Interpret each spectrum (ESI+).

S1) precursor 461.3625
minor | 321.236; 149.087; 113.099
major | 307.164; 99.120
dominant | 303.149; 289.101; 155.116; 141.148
Tentative composition C29H49O4+. A better scan would help confirm this. Some main peaks are unassigned, so the spectrum may be mixed. tR 16.9 min.

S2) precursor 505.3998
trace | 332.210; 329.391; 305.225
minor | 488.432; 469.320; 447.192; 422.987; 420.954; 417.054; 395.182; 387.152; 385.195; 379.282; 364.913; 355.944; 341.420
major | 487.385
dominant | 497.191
Tentative composition C30H53N2O4+. A better scan would help confirm this. Some main peaks are unassigned, so the spectrum may be mixed. tR 17.0 min.

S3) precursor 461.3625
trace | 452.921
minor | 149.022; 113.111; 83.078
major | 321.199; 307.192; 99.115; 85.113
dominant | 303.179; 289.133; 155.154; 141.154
Composition C29H49O4+; not identified further. A better scan would help confirm this. Some main peaks are unassigned, so the spectrum may be mixed. tR 17.0 min.

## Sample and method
Instrument: LTQ Velos ETD
Run type: blank
Method: LC-MS/MS lipidomics positive mode
Project: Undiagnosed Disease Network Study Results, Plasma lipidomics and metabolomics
